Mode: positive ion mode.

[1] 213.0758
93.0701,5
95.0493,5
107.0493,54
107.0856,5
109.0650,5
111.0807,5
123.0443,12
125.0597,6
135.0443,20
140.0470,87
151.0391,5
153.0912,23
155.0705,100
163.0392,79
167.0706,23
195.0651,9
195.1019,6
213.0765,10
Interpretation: [M+H]+ of C10H12O5, probably Danielone, COc1cc(C(=O)CO)cc(OC)c1O. Likely class: Organooxygen compounds. Estimated probability 0.74. tR 106 s.
Fragment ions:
  93.0701: C7H9+
  95.0493: C6H7O+
  107.0493: C7H7O+
  107.0856: C8H11+
  109.0650: C7H9O+
  111.0807: C7H11O+
  123.0443: C7H7O2+ (C3H6O3 lost)
  125.0597: C7H9O2+ (C3H4O3 lost)
  135.0443: C8H7O2+ methylenedioxybenzyl or methoxybenzoyl
  140.0470: C7H8O3+•
  151.0391: C8H7O3+ (C2H6O2 lost)
  155.0705: C8H11O3+ from *c1cc(OC)c(O)c(OC)c1
  163.0392: C9H7O3+ (CH6O2 lost)
  167.0706: C9H11O3+ (CH2O2 lost)
  195.0651: C10H11O4+ (H2O lost)
  213.0765: C10H13O5+ precursor
Possible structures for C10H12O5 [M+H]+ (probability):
  Danielone, COc1cc(C(=O)CO)cc(OC)c1O: 0.74
  something else: 0.26

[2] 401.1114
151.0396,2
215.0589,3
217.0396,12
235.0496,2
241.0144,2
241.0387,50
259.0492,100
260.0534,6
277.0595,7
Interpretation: Reads as metal adduct ion. Estimated probability 0.57. tR 112 s.

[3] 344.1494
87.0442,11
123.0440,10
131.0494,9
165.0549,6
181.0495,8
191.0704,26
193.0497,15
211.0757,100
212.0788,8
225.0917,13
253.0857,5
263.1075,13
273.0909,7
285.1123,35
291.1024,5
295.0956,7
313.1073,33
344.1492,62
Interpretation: Reads as calcium adduct ion (CaC13H26N3O5+). Estimated probability 0.55. tR 103 s.

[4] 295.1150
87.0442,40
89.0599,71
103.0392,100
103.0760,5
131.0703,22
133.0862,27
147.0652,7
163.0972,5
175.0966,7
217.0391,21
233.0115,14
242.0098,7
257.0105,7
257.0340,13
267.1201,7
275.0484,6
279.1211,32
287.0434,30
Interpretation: By mass alone: 103.0760 C5H11O2+, 103.0392 C4H7O3+, 89.0599 C4H9O2+, 87.0442 C4H7O2+. Formula: undetermined. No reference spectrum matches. tR 110 s.

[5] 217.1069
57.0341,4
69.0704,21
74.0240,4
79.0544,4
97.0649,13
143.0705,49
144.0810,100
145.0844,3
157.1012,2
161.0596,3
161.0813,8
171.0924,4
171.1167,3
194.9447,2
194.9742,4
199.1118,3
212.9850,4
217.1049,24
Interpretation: Tentative composition C10H17O5+. This ion alone may not settle the call. tR 103 s.

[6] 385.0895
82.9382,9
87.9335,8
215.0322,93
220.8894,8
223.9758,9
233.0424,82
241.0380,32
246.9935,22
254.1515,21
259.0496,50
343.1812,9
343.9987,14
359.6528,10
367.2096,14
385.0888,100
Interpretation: Tentative composition C18H18NaO8+. Estimated probability 0.78. tR 108 s.
Fragment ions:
  215.0322: C10H8NaO4+
  233.0424: C10H10NaO5+
  385.0888: C18H18NaO8+ precursor

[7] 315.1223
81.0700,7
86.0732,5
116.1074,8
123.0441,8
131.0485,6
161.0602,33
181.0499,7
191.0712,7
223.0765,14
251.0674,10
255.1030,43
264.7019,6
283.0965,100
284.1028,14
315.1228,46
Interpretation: Tentative composition C18H19O5+. This ion alone may not settle the call. Estimated probability 0.72. tR 95 s.
Fragment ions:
  81.0700: C6H9+
  123.0441: C7H7O2+
  131.0485: C9H7O+
  161.0602: C10H9O2+
  181.0499: C9H9O4+
  191.0712: C11H11O3+
  223.0765: C15H11O2+ (C3H8O3 lost)
  255.1030: C16H15O3+ (C2H4O2 lost)
  283.0965: C17H15O4+ (CH4O lost)
  315.1228: C18H19O5+ precursor

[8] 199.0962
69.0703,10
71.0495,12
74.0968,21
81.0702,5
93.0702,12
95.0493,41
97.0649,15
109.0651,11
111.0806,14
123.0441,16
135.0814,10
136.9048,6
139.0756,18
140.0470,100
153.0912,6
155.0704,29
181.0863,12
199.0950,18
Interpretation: Likely formula C10H14O4 ([M+H]+, ion C10H15O4+). A better scan would help confirm this. Estimated probability 0.78. tR 99 s.
Fragment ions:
  69.0703: C5H9+
  71.0495: C4H7O+
  81.0702: C6H9+
  93.0702: C7H9+
  95.0493: C6H7O+
  97.0649: C6H9O+
  109.0651: C7H9O+ (C3H6O3 lost)
  111.0806: C7H11O+ (C3H4O3 lost)
  123.0441: C7H7O2+ (C3H8O2 lost)
  139.0756: C8H11O2+ (C2H4O2 lost)
  140.0470: C7H8O3+•
  153.0912: C9H13O2+ (CH2O2 lost)
  155.0704: C8H11O3+ (C2H4O lost)
  181.0863: C10H13O3+ (H2O lost)
  199.0950: C10H15O4+ precursor

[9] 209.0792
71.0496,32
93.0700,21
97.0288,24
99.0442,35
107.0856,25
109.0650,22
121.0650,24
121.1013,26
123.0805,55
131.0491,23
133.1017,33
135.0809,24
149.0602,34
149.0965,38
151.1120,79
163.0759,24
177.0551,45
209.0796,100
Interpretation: By mass alone: 121.0650 C8H9O+, 109.0650 C7H9O+, 107.0856 C8H11+, 99.0442 C5H7O2+, 97.0288 C5H5O2+, 93.0700 C7H9+, 71.0496 C4H7O+. Formula: undetermined. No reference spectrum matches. tR 108 s.

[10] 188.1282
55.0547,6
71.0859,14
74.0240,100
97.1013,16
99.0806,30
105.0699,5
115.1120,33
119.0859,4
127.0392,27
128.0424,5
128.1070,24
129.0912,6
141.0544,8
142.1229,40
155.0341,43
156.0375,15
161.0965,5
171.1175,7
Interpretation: [M+H]+ of C9H17NO3; best candidate, uncertain: 2-amino-4-oxononanoic acid, CCCCCC(=O)CC(N)C(=O)O. Estimated probability 0.68. tR 97 s.
Fragment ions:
  55.0547: C4H7+
  71.0859: C5H11+
  74.0240: C2H4NO2+
  97.1013: C7H13+ (C2H5NO3 lost)
  99.0806: C6H11O+ (C3H7NO2 lost)
  105.0699: C8H9+ (CH9NO3 lost)
  115.1120: C7H15O+ (C2H3NO2 lost)
  128.1070: C7H14NO+ (C2H4O2 lost)
  129.0912: C7H13O2+ (C2H5NO lost)
  142.1229: C8H16NO+ (CH2O2 lost)
Possible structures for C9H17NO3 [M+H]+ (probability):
  2-amino-4-oxononanoic acid, CCCCCC(=O)CC(N)C(=O)O: 0.68
  something else: 0.32

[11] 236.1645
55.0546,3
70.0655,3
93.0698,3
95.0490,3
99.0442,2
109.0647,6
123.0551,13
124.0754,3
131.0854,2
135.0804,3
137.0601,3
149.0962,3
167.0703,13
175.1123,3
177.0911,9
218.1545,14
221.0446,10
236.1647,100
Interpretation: Likely formula C14H21NO2 ([M+H]+, ion C14H22NO2+). Estimated probability 0.83. tR 118 s.
Fragment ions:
  55.0546: C4H7+
  70.0655: C4H8N+
  93.0698: C7H9+
  95.0490: C6H7O+
  99.0442: C5H7O2+
  109.0647: C7H9O+
  124.0754: C7H10NO+
  131.0854: C10H11+
  137.0601: C8H9O2+ (C6H13N lost)
  149.0962: C10H13O+ (C4H9NO lost)
  175.1123: C12H15O+ (C2H7NO lost)
  177.0911: C11H13O2+ (C3H9N lost)
  218.1545: C14H20NO+ (H2O lost)
  236.1647: C14H22NO2+ precursor
Possible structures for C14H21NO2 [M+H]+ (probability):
  N,O-Didesmethyltramadol, CNCC1CCCCC1(O)c1cccc(O)c1: 0.15
  CN(C)C12CCCC(C1)C1=C(CCCC1=O)O2: 0.13
  7-ethyl-1-azatricyclo[6.4.1.04,13]tridecane-6,12-dione, CCC1C(=O)CC2CCN3C(=O)CCCC1C23: 0.09
  11-methyl-5-azatricyclo[8.4.0.01,5]tetradecane-6,12-dione, CC1C(=O)CCC23CCCN2C(=O)CCCC13: 0.04
  something else: 0.59

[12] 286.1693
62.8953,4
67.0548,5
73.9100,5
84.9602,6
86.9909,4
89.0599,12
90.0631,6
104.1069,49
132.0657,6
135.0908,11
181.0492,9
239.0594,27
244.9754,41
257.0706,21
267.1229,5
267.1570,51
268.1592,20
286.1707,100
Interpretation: By mass alone: 104.1069 C5H14NO+, 67.0548 C5H7+. Formula: undetermined. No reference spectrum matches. tR 96 s.

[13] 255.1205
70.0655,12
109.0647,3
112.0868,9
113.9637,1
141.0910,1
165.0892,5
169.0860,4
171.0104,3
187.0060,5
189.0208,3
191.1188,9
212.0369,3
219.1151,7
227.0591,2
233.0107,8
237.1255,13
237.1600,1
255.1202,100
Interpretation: By mass alone: 112.0868 C5H10N3+, 70.0655 C4H8N+. Formula: undetermined. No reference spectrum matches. tR 118 s.

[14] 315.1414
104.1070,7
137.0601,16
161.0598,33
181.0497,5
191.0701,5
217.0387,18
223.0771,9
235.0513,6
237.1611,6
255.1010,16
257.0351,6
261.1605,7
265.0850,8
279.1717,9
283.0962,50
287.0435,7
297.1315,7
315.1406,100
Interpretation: Mass differences fit H2O to 297.1315. By mass alone: 104.1070 C5H14NO+. Formula: undetermined. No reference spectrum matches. tR 114 s.

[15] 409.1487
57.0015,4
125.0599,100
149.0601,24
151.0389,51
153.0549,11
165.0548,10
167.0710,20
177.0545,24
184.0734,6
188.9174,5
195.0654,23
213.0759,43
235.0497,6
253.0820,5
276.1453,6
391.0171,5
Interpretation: Likely formula C20H24O9 ([M+H]+, ion C20H25O9+). Estimated probability 0.85. tR 116 s.
Fragment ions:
  125.0599: C7H9O2+
  149.0601: C9H9O2+
  151.0389: C8H7O3+
  153.0549: C8H9O3+
  165.0548: C9H9O3+
  167.0710: C9H11O3+
  177.0545: C10H9O3+
  195.0654: C10H11O4+
  213.0759: C10H13O5+
Possible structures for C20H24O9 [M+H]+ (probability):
  COc1cc(C(=O)C(CO)Oc2ccc(C(O)C(O)CO)cc2OC)ccc1O (in silico): 0.08
  COc1cc(C(O)C(CO)Oc2c(OC)cc(C(=O)CO)cc2OC)ccc1O: 0.03
  something else: 0.89

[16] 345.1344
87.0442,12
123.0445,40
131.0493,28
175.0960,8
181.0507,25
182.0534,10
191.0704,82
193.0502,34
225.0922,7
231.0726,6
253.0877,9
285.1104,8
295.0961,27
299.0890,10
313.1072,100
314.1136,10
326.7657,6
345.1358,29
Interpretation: By mass alone: 123.0445 C7H7O2+, 87.0442 C4H7O2+. Candidate ion formulas, none certain: C19H21O6+ (score 0.46, explains 73%). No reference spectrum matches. tR 94 s.

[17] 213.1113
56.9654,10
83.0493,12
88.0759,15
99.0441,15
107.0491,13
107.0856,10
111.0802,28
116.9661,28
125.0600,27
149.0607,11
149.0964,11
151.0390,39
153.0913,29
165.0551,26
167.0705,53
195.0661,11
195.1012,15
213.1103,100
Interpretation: Mass differences fit H2O to 195.1012, C2H6O to 167.0705, C2H4O2 to 153.0913, CH2O2 + H2O to 149.0964. By mass alone: 149.0964 C10H13O+, 125.0600 C7H9O2+, 107.0856 C8H11+, 88.0759 C4H10NO+, 83.0493 C5H7O+. Formula: undetermined. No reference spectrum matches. tR 93 s.

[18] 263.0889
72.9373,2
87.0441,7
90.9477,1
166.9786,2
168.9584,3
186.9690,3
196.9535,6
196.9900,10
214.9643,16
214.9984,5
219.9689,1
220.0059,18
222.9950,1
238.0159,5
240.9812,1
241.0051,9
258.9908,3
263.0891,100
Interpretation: The ion is C12H16NaO5+. This ion alone may not settle the call. tR 112 s.

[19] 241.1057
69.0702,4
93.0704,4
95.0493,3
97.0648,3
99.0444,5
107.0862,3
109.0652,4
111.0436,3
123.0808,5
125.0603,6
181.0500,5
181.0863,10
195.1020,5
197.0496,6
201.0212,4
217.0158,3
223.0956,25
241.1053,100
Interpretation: Mass differences fit H2O to 223.0956. By mass alone: 125.0603 C7H9O2+, 109.0652 C7H9O+, 107.0862 C8H11+, 99.0444 C5H7O2+, 95.0493 C6H7O+, 93.0704 C7H9+, 69.0702 C5H9+. Formula: undetermined. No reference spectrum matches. tR 93 s.

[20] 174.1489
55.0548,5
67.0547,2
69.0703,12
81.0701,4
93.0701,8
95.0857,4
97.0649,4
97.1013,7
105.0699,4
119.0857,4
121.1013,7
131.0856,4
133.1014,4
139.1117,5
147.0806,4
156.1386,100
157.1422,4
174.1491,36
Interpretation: [M+H]+ of C9H19NO2; best candidate, uncertain: 9-aminononanoic acid, NCCCCCCCCC(=O)O. Estimated probability 0.66. tR 116 s.
Fragment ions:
  55.0548: C4H7+
  69.0703: C5H9+
  81.0701: C6H9+ (C3H11NO2 lost)
  93.0701: C7H9+ (C2H11NO2 lost)
  97.0649: C6H9O+ (C3H11NO lost)
  97.1013: C7H13+ (C2H7NO2 lost)
  139.1117: C9H15O+ (H2O + NH3 lost)
  156.1386: C9H18NO+ (H2O lost)
  174.1491: C9H20NO2+ precursor
Possible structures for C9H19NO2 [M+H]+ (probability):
  9-aminononanoic acid, NCCCCCCCCC(=O)O: 0.66
  something else: 0.34

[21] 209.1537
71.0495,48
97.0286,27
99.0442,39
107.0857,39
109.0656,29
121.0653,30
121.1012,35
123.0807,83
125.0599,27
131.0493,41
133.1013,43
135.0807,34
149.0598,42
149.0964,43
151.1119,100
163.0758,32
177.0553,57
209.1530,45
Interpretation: Likely formula C13H20O2 ([M+H]+, ion C13H21O2+). Estimated probability 0.74. tR 108 s.
Fragment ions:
  71.0495: C4H7O+
  97.0286: C5H5O2+
  99.0442: C5H7O2+
  107.0857: C8H11+
  109.0656: C7H9O+
  121.0653: C8H9O+ (C5H12O lost)
  125.0599: C7H9O2+ (C6H12 lost)
  149.0964: C10H13O+ (C3H8O lost)
  151.1119: C10H15O+ (C3H6O lost)
  209.1530: C13H21O2+ precursor
Possible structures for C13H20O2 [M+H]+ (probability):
  CC(=O)C=CC12OC1(C)CCCC2(C)C: 0.10
  3,5,5-trimethyl-4-(3-oxobutyl)cyclohex-2-en-1-one, CC(=O)CCC1C(C)=CC(=O)CC1(C)C: 0.09
  something else: 0.81

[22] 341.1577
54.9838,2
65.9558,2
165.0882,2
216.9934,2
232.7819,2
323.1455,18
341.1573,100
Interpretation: Tentative composition C15H26NaO7+. A better scan would help confirm this. Estimated probability 0.70. tR 96 s.
Fragment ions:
  165.0882: C8H14NaO2+
  323.1455: C15H24NaO6+ (H2O lost)
  341.1573: C15H26NaO7+ precursor

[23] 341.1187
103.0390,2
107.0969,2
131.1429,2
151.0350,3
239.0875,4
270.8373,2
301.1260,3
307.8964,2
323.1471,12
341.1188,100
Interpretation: By mass alone: 131.1429 C8H19O+, 103.0390 C4H7O3+. Formula: undetermined. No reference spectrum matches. tR 102 s.

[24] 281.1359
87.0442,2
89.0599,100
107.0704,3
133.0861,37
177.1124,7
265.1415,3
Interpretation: Tentative composition C13H22NaO5+. This ion alone may not settle the call. Estimated probability 0.75. tR 99 s.
Fragment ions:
  89.0599: C4H9O2+
  177.1124: C8H17O4+

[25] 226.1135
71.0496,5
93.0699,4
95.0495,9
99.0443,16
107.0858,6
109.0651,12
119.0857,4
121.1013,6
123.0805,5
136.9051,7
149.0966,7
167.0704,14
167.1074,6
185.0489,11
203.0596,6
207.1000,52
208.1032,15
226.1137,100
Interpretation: By mass alone: 149.0966 C10H13O+. Formula: undetermined. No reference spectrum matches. tR 94 s.

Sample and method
Mass spectrometer: Q Exactive
Run type: blank
Method: C18 RP-UHPLC Q Exactive positive
Dataset: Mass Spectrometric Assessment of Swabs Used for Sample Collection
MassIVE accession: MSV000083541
